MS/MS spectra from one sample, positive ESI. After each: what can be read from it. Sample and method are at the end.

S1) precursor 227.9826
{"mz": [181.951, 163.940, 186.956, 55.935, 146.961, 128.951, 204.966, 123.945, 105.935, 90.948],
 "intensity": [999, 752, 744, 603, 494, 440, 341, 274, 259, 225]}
Reads as inorganic or metal-containing ion. RT = 10.4 min

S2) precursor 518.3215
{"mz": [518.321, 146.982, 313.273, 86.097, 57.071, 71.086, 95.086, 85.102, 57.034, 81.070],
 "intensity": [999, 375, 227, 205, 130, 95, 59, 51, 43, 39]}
Likely the lipid LPC 16:0 (C24H50NO7P, [M+Na]+). RT = 10.5 min.
Peak assignments: 57.034: C3H5O+; 57.071: C4H9+; 71.086: C5H11+; 81.070: C6H9+; 85.102: C6H13+; 86.097: C5H12N+; 95.086: C7H11+; 146.982: C2H5NaO4P+; 518.321: C24H50NNaO7P+ precursor

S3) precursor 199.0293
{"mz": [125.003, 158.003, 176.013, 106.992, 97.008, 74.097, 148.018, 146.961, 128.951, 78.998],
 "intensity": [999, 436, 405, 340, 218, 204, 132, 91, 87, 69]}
No formula scored well. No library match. RT = 10.6 min

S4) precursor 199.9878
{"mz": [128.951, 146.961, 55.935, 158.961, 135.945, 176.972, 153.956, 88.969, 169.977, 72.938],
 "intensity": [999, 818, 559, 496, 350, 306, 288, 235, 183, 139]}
Reads as inorganic or metal-containing ion. RT = 10.5 min

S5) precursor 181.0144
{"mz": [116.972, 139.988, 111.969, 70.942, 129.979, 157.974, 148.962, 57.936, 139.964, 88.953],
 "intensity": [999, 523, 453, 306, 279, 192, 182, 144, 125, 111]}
Reads as inorganic or metal-containing ion. RT = 10.5 min

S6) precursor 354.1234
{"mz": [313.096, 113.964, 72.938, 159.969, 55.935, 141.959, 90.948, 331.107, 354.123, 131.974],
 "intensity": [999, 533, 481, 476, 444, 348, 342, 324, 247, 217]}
Probably not a sample metabolite as such: iron adduct ion, FeC15H26N2O4+. RT = 10.6 min

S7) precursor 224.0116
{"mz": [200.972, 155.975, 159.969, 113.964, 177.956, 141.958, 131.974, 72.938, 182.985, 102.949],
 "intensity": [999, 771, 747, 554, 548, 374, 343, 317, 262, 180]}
Reads as inorganic or metal-containing ion. RT = 10.5 min

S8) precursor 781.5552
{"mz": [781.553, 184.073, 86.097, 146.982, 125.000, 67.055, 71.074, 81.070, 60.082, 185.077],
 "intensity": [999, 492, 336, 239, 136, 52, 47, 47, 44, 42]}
Tentative composition C42H80NNaO8P+. The selected precursor is its M+1 isotope peak. RT = 10.5 min

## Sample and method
Organism: Homo sapiens
Study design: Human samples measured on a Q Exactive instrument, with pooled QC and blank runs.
Method: Q Exactive
Title: data grenoble-08-06-2020-blabla
Tags: chu
